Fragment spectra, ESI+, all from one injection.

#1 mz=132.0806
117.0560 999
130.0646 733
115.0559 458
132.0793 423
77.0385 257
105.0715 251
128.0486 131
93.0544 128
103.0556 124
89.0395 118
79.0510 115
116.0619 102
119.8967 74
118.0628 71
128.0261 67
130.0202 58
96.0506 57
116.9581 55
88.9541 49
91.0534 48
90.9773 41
The ion is C9H10N+. Possibly formed in the source. Retention 2.0 min.

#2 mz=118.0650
91.0538 999 C7H7+ (HCN lost)
118.0652 422 C8H8N+ precursor
89.0376 178 C7H5+ (CH3N lost)
90.0448 85
116.0477 48
92.0577 45
The ion is C8H8N+. This scan alone may not settle the call. Retention 2.0 min.

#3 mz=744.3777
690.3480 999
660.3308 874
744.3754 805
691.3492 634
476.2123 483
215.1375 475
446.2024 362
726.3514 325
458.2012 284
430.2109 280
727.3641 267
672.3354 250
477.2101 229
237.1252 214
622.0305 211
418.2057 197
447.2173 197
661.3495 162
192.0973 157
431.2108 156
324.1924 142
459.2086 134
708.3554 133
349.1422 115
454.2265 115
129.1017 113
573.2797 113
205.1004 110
Neutral losses: 2 H2O to 708.3554, 3 H2O to 690.3480. Retention 2.0 min.

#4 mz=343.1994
127.0865 999 C6H11N2O+
155.0804 660
183.1131 436 C9H15N2O2+ (C6H12N2O3 lost)
201.1218 207
86.0962 187 C5H12N+
183.1492 154 C10H19N2O+ (C5H8N2O4 lost)
341.2196 119
84.0801 118 C5H10N+
129.1006 111
156.0843 111
255.1252 101 C14H15N4O+ (CH12O4 lost)
110.0708 93 C5H8N3+
98.0602 86 C5H8NO+
118.0854 86 C5H12NO2+
273.0776 84
130.0588 83
84.0448 79 C4H6NO+
234.1355 79
244.1670 78
152.0652 75
184.1524 75
130.0909 73
165.1036 71
147.1100 70
186.1238 67 C8H16N3O2+ (C7H11NO3 lost)
306.1819 65
229.1204 64
319.1776 64
Best ion formula, uncertain: C15H27N4O5+. This scan alone may not settle the call. Retention 2.0 min.

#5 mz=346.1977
146.0615 999
102.0544 907 C4H8NO2+
183.1142 901
201.1255 894 C12H15N3+•
86.0964 601 C5H12N+
84.0443 536 C4H6NO+
188.0710 519 C11H10NO2+ (C4H18N2O4 lost)
127.0863 433 C6H11N2O+
157.0989 421
156.0835 385
84.0793 351
130.0684 311
141.1019 256 C7H13N2O+
144.0810 253 C10H10N+
118.0857 241 C5H12NO2+
116.0712 226 C5H10NO2+
126.0568 213
173.1308 208
128.0717 206
128.0880 206
332.1131 206
229.0969 193 C13H13N2O2+ (C2H15NO4 lost)
129.0644 188
171.0805 186 C12H11O+ (C3H17N3O5 lost)
235.1427 181 C13H19N2O2+ (C2H9NO4 lost)
132.0999 180
247.1290 175 C10H19N2O5+ (C5H9NO lost)
110.0710 171 C5H8N3+
Likely formula C15H27N3O6 ([M+H]+, ion C15H28N3O6+). Retention 2.0 min.

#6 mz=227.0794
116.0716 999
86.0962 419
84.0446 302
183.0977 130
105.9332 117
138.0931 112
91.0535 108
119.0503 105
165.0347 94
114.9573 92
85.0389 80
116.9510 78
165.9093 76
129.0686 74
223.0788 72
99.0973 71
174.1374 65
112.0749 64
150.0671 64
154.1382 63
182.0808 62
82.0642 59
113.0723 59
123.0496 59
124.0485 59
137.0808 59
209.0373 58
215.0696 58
The ion is C11H12N2NaO2+. This ion alone may not settle the call. Retention 2.0 min.

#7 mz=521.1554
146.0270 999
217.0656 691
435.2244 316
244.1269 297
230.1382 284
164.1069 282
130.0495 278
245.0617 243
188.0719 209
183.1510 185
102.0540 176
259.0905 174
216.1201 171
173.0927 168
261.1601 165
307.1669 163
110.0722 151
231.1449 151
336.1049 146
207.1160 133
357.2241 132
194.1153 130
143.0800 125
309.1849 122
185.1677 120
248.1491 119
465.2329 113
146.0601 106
Low-mass fragments fit 130.0495 C5H8NO3+, 102.0540 C4H8NO2+. Retention 2.0 min.

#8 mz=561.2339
247.1119 999
188.0713 882 C11H10NO2+
189.0748 377
86.0595 347 C4H8NO+
304.1393 292 C13H22NO7+
147.0767 239 C5H11N2O3+
183.1163 234 C14H15+
127.0870 224 C6H11N2O+
268.1257 183
244.1248 181
417.1800 177 C18H30N2O7P+ (C5H8N2O3 lost)
314.1359 164
224.0926 147 C11H14NO4+
225.1206 147
303.0714 143
412.1850 143
243.1107 136 C7H20N2O5P+
182.0815 132 C9H12NO3+
114.0632 128
144.0856 126
250.1235 126 C17H16NO+
297.1227 126
87.0544 124 C3H7N2O+
300.1556 124
371.1645 124
378.1598 124
84.0802 117 C5H10N+
291.1569 115 C11H24N4O3P+
[M+NH4]+ of C23H34N3O10P; a weak lead is phosphoramidon, CC(C)CC(NP(=O)(O)OC1OC(C)C(O)C(O)C1O)C(=O)NC(Cc1c[nH]c2ccccc12)C(=O)O or something close to it. This scan alone may not settle the call. Retention 2.0 min.
Chance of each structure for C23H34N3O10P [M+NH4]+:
- phosphoramidon, CC(C)CC(NP(=O)(O)OC1OC(C)C(O)C(O)C1O)C(=O)NC(Cc1c[nH]c2ccccc12)C(=O)O (0.51)
- none of these (0.49)

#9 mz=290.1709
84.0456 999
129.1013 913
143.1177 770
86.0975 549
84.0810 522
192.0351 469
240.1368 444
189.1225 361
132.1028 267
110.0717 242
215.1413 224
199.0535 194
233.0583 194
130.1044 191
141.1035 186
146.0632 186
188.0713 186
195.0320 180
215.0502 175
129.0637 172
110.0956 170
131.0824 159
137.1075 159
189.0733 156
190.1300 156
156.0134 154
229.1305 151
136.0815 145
The ion is C12H24N3O5+. This scan alone may not settle the call. Retention 2.1 min.

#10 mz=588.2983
303.1314 999
202.0828 841
285.1202 790 C11H17N4O5+
187.1079 747 C8H15N2O3+
268.0948 241 C12H10N7O+
384.1886 217
129.1010 212
189.0832 202
286.1216 196
84.0800 193 C5H10N+
250.0779 171 C6H12N5O6+
257.1290 163 C15H17N2O2+
240.0993 137
275.1342 123 C10H19N4O5+
269.1778 122 C18H23NO+•
428.2218 121
402.2026 119 C21H28N3O5+ (C3H14N4O5 lost)
255.1331 118 C12H19N2O4+
311.1674 116 C9H23N6O6+
241.0988 113
251.0659 101 C11H11N2O5+
173.1318 100 C13H17+
271.1409 95 C11H19N4O4+
166.0872 94 C9H12NO2+
342.1302 89 C14H20N3O7+
206.0968 86 C15H12N+
368.2477 86
395.7134 82
Best ion formula, uncertain: C24H42N7O10+. This scan alone may not settle the call. Retention 2.1 min.

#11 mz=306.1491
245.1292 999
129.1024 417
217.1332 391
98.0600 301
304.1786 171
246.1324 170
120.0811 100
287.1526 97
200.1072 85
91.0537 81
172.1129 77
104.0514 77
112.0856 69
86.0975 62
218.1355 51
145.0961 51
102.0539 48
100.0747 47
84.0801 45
Best ion formula, uncertain: C12H24N3O4S+. This scan alone may not settle the call. Much of the strong signal is not assigned to this ion. Retention 2.1 min.

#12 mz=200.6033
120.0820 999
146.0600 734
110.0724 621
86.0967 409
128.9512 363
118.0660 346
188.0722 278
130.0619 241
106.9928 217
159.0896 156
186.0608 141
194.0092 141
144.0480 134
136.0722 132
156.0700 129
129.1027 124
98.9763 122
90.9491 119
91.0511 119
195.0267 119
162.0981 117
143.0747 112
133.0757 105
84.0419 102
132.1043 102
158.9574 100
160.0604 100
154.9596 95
No confident match or formula. Retention 2.1 min.

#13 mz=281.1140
120.0813 999 C8H10N+ (C5H7NO5 lost)
166.0873 482
200.0681 177 C9H12O5+•
121.0854 141
131.0441 95
84.0799 93 C5H10N+ (C8H7NO5 lost)
107.0488 84 C7H7O+ (C6H10N2O4 lost)
167.0876 83
177.1045 75
172.0782 72
175.1234 64 C11H15N2+ (C2H2O5 lost)
129.1007 62
110.0716 61
91.0543 52 C7H7+ (C6H10N2O5 lost)
215.0438 51 C11H7N2O3+ (C2H10O2 lost)
223.1101 51
135.9112 48
132.0791 47
93.0467 46
100.0196 44
104.0555 44
194.1596 44
253.0970 44
87.0543 42 C3H7N2O+ (C10H10O4 lost)
129.9924 42
192.1043 41
138.0583 40
176.0864 40
[M+H]+ of C13H16N2O5; a weak lead is Asp-Phe, NC(CC(=O)O)C(=O)NC(Cc1ccccc1)C(=O)O or something close to it. Class: Carboxylic acids and derivatives. Retention 2.1 min.
Chance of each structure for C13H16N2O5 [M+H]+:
- Asp-Phe, NC(CC(=O)O)C(=O)NC(Cc1ccccc1)C(=O)O (0.36)
- beta-aspartyl-phenylalanine, NC(CC(=O)NC(Cc1ccccc1)C(=O)O)C(=O)O (0.12)
- H-phe-asp-oh, NC(Cc1ccccc1)C(=O)NC(CC(=O)O)C(=O)O (0.09)
- O=C(O)NCCC(=O)NC(Cc1ccccc1)C(=O)O (in silico) (0.03)
- none of these (0.40)

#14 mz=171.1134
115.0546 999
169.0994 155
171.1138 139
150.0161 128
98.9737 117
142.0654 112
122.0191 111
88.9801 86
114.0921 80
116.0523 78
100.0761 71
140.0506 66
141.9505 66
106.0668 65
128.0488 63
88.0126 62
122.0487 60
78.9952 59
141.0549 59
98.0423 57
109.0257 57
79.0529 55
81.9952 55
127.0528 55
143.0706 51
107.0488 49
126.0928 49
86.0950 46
The ion is C8H15N2O2+. This scan alone may not settle the call. Much of the strong signal is not assigned to this ion. Retention 2.1 min.

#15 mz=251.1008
120.0810 999 C8H10N+ (C2H6NNaO4 lost)
136.0781 428
84.0809 289 C5H10N+ (C5H6NNaO4 lost)
129.1019 245 C6H13N2O+ (C4H3NaO3 lost)
110.0696 227
195.1180 166
83.0580 153 C2H8N2Na+ (C8H8O4 lost)
111.0910 150 C6H11N2+ (C4H5NaO4 lost)
156.0753 143
128.0547 141
86.0949 134
206.9200 127
132.0788 120 C7H11NNa+ (C3H5NO4 lost)
181.0957 120 C7H14N2NaO2+ (C3H2O2 lost)
235.0986 120
158.0156 118
205.1247 118
130.0148 116
225.1628 116
112.0853 113
122.0211 109 C4H5NNaO2+ (C6H11NO2 lost)
151.0976 109
172.0737 109 C9H11NNaO+ (CH5NO3 lost)
136.9309 106
215.1159 106
111.0730 104
155.0869 104
202.9639 104
Likely formula C10H16N2O4 ([M+Na]+, ion C10H16N2NaO4+). Class: Carboxylic acids and derivatives. This ion alone may not settle the call. Retention 2.1 min.

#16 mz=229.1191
84.0441 999 C4H6NO+ (C6H11NO3 lost)
116.0706 498 C5H10NO2+ (C5H7NO2 lost)
86.0961 461 C5H12N+ (C5H5NO4 lost)
110.0705 77
84.0812 67 C5H10N+ (C5H7NO4 lost)
138.0915 60 C8H12NO+ (C2H5NO3 lost)
85.0473 58
118.0883 58
156.0800 53
181.1003 44
145.9282 42
114.0994 41
Likely formula C10H16N2O4 ([M+H]+, ion C10H17N2O4+). Retention 2.2 min.

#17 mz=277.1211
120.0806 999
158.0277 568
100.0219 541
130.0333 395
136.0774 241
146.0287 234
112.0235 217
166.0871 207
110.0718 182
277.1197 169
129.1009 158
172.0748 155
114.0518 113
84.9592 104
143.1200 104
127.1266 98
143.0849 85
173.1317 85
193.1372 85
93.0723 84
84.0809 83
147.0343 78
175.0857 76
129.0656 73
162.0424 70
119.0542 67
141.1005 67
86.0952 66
Low-mass fragments fit 173.1317 C13H17+, 166.0871 C9H12NO2+, 143.0849 C11H11+, 129.0656 C5H9N2O2+, 120.0806 C8H10N+, 84.0809 C5H10N+. Retention 2.2 min.

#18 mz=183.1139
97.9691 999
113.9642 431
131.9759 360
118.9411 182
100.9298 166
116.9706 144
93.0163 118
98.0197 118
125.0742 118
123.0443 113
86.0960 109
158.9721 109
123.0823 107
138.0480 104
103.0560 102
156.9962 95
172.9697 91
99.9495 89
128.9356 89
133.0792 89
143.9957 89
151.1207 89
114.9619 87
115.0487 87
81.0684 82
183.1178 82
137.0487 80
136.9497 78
Best ion formula, uncertain: C9H15N2O2+. This scan alone may not settle the call. Much of the strong signal is not assigned to this ion. Retention 2.2 min.

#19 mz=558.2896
171.0768 999 C7H11N2O3+
430.2294 834 C18H32N5O7+ (C5H8N2O2 lost)
284.1601 472
86.0964 358 C5H12N+
147.0764 336 C5H11N2O3+
299.1367 331
247.1147 260 C7H15N6O4+
260.1569 251
417.1824 247
248.1174 245 C16H14N3+
431.2293 231
317.1821 227 C13H25N4O5+
412.2097 227
256.1700 171 C17H22NO+
418.1673 171 C14H24N7O8+ (C9H16O lost)
258.1467 169 C12H16N7+
366.1244 169 C11H20N5O9+ (C12H20N2 lost)
152.0766 154
188.1033 147 C7H14N3O3+
129.1014 145 C6H13N2O+
410.6954 136
254.7402 131
350.0551 131
340.0840 127 C7H14N7O9+
538.2576 127
410.1646 125
430.1290 125
386.1015 122
Likely formula C23H39N7O9 ([M+H]+, ion C23H40N7O9+). This scan alone may not settle the call. Retention 2.2 min.

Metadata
Source: Cutibacterium acnes
Instrument: maXis
Run details: time: 72 h anaerobic incubation; extract: methanol; method: polar C18 reverse phase, positive ESI, maXis Q-ToF; medium: reinforced clostridial medium with bile salts; strain: Propionibacterium acnes HL005PA4; material: bacterial culture
Project: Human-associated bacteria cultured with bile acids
